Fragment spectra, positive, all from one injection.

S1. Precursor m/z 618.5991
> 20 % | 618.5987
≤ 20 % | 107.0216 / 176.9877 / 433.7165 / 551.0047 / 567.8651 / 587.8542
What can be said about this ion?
Reads as inorganic or metal-containing ion. Estimated probability 0.65. Observed at 763 s. CE 35.

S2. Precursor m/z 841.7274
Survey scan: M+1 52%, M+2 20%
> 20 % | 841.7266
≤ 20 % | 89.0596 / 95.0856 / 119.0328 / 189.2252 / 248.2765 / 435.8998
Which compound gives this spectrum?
Ion formula C52H98NaO6+; adduct and structure open. This scan alone may not settle the call. Observed at 760 s. CE 35.

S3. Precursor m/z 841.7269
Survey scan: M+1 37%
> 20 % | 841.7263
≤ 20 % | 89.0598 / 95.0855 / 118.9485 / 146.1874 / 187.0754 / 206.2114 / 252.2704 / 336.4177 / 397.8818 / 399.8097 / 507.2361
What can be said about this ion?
Ion formula probably C54H97O6+. This scan alone may not settle the call. Observed at 764 s. CE 35.

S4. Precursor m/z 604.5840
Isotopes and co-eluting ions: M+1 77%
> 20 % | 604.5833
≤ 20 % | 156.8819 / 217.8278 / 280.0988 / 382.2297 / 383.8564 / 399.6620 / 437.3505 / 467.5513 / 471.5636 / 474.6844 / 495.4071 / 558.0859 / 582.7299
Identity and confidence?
Reads as inorganic or metal-containing ion. Estimated probability 0.65. Observed at 765 s. CE 35.

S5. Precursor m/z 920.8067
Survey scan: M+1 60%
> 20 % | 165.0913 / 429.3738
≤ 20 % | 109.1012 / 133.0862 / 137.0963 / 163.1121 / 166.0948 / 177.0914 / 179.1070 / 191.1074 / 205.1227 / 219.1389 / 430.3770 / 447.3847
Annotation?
Ion formula probably C60H106NO5+. Another ion of the same compound would help confirm this. Estimated probability 0.61. Observed at 759 s. CE 35.
Peaks: 165.0913 = C10H13O2+; 205.1227 = C13H17O2+; 429.3738 = C29H49O2+; 447.3847 = C29H51O3+

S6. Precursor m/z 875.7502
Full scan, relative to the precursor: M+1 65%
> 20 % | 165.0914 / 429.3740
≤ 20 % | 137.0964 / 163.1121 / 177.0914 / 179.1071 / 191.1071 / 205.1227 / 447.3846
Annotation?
Ion formula probably C56H100NaO5+. Another ion of the same compound would help confirm this. Estimated probability 0.77. Observed at 759 s. CE 35.
Peaks: 165.0914 = C10H13O2+; 205.1227 = C13H17O2+; 429.3740 = C29H49O2+; 447.3846 = C29H51O3+

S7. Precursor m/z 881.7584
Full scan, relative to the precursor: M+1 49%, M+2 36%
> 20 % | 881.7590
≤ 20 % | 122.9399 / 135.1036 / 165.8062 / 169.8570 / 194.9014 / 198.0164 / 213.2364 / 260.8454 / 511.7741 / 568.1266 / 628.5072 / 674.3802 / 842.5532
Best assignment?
Ion formula C55H102NaO6+; adduct and structure open. Another ion of the same compound would help confirm this. Observed at 768 s. CE 35.

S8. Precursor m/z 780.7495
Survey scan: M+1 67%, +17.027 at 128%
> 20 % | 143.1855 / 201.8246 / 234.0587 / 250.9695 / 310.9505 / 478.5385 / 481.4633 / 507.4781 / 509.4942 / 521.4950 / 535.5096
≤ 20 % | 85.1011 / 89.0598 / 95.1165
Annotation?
Low-mass fragments fit 89.0598 C4H9O2+, 85.1011 C6H13+. Observed at 760 s. CE 35.

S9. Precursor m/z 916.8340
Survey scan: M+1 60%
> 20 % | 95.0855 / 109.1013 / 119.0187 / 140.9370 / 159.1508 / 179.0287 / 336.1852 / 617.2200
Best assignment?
Ion formula probably C58H110NO6+. Much of the strong signal is not assigned to this ion. Observed at 760 s. CE 35.

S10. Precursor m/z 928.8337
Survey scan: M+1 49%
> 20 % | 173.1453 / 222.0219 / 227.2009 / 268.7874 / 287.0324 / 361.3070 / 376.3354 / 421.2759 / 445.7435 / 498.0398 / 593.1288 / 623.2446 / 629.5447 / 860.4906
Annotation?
Ion formula probably C59H110NO6+. Observed at 758 s. CE 35.

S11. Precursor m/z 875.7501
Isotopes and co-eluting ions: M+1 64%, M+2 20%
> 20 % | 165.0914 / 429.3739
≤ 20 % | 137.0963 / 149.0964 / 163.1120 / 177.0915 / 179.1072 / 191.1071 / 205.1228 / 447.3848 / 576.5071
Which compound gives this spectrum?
Ion formula probably C58H99O5+. Another ion of the same compound would help confirm this. Estimated probability 0.68. Observed at 762 s. CE 35.
Peaks: 165.0914 = C10H13O2+; 429.3739 = C29H49O2+

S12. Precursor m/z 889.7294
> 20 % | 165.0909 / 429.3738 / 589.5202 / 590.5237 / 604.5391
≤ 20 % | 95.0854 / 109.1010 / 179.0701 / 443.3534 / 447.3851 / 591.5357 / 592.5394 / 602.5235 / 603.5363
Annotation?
Ion formula probably C56H98NaO6+. The spectrum may be mixed. Observed at 761 s. CE 35.
Peaks: 95.0854 = C7H11+; 109.1010 = C8H13+; 165.0909 = C10H13O2+; 179.0701 = C10H11O3+; 429.3738 = C29H49O2+; 443.3534 = C29H47O3+; 447.3851 = C29H51O3+; 589.5202 = C38H69O4+; 591.5357 = C38H71O4+; 603.5363 = C39H71O4+

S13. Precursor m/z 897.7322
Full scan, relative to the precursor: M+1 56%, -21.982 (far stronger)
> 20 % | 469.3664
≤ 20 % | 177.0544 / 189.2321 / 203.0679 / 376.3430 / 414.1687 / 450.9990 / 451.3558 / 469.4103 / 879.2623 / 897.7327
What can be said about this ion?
Ion formula probably C55H102KO6+. Observed at 762 s. CE 35.
Peaks: 203.0679 = C7H16KO4+; 451.3558 = C26H52KO3+; 469.3664 = C26H54KO4+; 897.7327 = precursor

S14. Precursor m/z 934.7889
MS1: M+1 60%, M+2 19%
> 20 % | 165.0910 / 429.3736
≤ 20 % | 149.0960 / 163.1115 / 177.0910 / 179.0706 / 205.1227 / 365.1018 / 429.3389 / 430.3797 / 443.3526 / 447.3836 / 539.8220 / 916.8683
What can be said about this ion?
[M+NH4]+ of C60H100O6; a weak lead is Cc1c(C)c2c(c(C)c1O)CC(CC(=O)OC1Cc3c(C)c(O)c(C)c(C)c3OC1(C)CCCC(C)CCCC(C)CCCC(C)C)C(C)(CCCC(C)CCCC(C)CCCC(C)C)O2 or something close to it. Class: Prenol lipids. Estimated probability 0.51. Observed at 762 s. CE 35.
Possible structures for C60H100O6 [M+NH4]+ (probability): Cc1c(C)c2c(c(C)c1O)CC(CC(=O)OC1Cc3c(C)c(O)c(C)c(C)c3OC1(C)CCCC(C)CCCC(C)CCCC(C)C)C(C)(CCCC(C)CCCC(C)CCCC(C)C)O2 0.46; none of these 0.54
Peaks: 163.1115 = C11H15O+; 165.0910 = C10H13O2+; 429.3736 = C29H49O2+; 443.3526 = C29H47O3+; 447.3836 = C29H51O3+

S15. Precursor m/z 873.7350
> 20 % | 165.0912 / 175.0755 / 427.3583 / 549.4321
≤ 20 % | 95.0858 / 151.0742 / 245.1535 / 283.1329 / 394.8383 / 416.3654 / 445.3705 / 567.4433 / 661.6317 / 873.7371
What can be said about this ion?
Low-mass fragments fit 165.0912 C10H13O2+, 95.0858 C7H11+. Observed at 768 s. CE 35.

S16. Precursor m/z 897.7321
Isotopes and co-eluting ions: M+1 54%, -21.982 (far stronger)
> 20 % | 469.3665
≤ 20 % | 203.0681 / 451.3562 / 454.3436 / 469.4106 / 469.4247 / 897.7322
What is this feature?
Ion formula probably C55H102KO6+. Observed at 759 s. CE 35.
Peaks: 203.0681 = C7H16KO4+; 897.7322 = precursor

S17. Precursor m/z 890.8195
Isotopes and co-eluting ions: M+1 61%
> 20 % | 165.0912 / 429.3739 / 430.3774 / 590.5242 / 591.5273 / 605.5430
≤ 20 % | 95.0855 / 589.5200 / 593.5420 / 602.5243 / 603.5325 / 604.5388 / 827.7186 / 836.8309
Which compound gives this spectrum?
Ion formula probably C56H108NO6+. Observed at 761 s. CE 35.

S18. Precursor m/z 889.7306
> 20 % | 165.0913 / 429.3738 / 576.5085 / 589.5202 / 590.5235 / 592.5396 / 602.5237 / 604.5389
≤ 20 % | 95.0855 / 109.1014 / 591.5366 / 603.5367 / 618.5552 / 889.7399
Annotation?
Ion formula probably C56H98NaO6+. The spectrum may be mixed. Observed at 765 s. CE 35.
Peaks: 95.0855 = C7H11+; 109.1014 = C8H13+; 165.0913 = C10H13O2+; 429.3738 = C29H49O2+; 589.5202 = C38H69O4+; 591.5366 = C38H71O4+; 603.5367 = C39H71O4+

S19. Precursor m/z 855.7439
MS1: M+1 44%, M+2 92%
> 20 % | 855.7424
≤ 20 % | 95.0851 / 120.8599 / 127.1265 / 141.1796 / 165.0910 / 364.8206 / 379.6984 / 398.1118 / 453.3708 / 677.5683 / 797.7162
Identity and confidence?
Ion formula probably C55H99O6+. This scan alone may not settle the call. Observed at 768 s. CE 35.

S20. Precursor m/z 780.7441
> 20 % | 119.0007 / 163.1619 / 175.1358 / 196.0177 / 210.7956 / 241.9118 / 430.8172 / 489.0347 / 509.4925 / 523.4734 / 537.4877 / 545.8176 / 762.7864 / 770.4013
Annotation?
Ion formula probably C49H98NO5+. This scan alone may not settle the call. Much of the strong signal is not assigned to this ion. Observed at 766 s. CE 35.

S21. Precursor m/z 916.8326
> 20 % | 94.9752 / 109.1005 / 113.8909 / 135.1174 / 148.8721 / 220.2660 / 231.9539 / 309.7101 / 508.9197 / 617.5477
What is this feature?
Ion formula C58H110NO6+; adduct and structure open. This scan alone may not settle the call. Observed at 766 s. CE 35.

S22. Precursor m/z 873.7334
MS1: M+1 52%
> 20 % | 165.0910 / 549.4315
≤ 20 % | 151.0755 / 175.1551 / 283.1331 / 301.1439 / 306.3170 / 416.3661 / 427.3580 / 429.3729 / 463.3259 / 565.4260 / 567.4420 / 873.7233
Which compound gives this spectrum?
Ion formula probably C58H97O5+. This scan alone may not settle the call. Estimated probability 0.70. Observed at 761 s. CE 35.
Peaks: 151.0755 = C9H11O2+; 165.0910 = C10H13O2+; 283.1331 = C18H19O3+; 301.1439 = C18H21O4+; 427.3580 = C29H47O2+; 429.3729 = C29H49O2+; 549.4315 = C37H57O3+; 565.4260 = C37H57O4+; 567.4420 = C37H59O4+

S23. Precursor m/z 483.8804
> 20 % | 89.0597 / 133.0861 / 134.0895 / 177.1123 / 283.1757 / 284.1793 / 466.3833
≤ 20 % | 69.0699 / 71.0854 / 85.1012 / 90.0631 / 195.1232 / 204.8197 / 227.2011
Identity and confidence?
Low-mass fragments fit 89.0597 C4H9O2+, 85.1012 C6H13+, 71.0854 C5H11+, 69.0699 C5H9+. Possible markers: 89.0597 (polyethylene glycol unit). The spectrum may be mixed. Observed at 763 s. CE 35.

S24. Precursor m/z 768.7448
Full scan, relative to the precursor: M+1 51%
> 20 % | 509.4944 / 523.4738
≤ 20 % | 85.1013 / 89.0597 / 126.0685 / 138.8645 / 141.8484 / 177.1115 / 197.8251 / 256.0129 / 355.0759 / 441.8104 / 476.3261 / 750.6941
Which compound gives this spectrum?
Low-mass fragments fit 89.0597 C4H9O2+, 85.1013 C6H13+. Observed at 762 s. CE 35.

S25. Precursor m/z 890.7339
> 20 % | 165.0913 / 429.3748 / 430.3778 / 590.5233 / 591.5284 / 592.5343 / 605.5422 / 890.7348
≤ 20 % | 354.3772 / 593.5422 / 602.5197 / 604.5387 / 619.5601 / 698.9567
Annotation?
Low-mass fragments fit 165.0913 C10H13O2+. The spectrum may be mixed. Observed at 765 s. CE 35.

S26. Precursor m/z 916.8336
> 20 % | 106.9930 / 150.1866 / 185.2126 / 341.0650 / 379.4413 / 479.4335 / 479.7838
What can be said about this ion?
Ion formula C58H110NO6+; adduct and structure open. This scan alone may not settle the call. Observed at 763 s. CE 35.

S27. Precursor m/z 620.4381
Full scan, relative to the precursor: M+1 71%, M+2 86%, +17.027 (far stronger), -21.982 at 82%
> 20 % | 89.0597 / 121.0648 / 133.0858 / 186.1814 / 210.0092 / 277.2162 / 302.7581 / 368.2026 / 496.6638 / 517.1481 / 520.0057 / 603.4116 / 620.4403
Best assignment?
Ion formula probably C32H62NO10+. Estimated probability 0.54. Observed at 766 s. CE 35.
Possible structures for C32H58O10 [M+NH4]+ (probability): CCCCCCCCc1ccc(OCCOCCOCCOCCOCCOCCOCCOCCOCCO)cc1 0.13; none of these 0.87
Peaks: 89.0597 = C4H9O2+; 121.0648 = C8H9O+; 277.2162 = C18H29O2+; 603.4116 = C32H59O10+ loss of NH3; 620.4403 = precursor

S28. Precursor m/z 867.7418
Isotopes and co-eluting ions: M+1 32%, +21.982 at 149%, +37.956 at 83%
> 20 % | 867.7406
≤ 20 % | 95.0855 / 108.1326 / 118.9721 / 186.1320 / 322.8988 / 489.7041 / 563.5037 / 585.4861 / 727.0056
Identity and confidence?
Ion formula probably C56H99O6+. This scan alone may not settle the call. Observed at 763 s. CE 35.

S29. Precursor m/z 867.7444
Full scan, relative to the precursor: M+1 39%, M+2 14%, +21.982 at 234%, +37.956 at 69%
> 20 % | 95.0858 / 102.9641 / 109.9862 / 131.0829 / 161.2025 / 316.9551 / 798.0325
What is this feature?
Ion formula C54H100NaO6+; adduct and structure open. This scan alone may not settle the call. Much of the strong signal is not assigned to this ion. Observed at 759 s. CE 35.

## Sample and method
Organism or sample type: Homo sapiens
Mass spectrometer: Obitrap ID-X Tribrid
This injection: material: tibial bone; clinical group: deceased body donor; method: reversed-phase C18, positive ESI, lipidomics; decomposition stage: Skeletonised; time: 219 days post-mortem
Project: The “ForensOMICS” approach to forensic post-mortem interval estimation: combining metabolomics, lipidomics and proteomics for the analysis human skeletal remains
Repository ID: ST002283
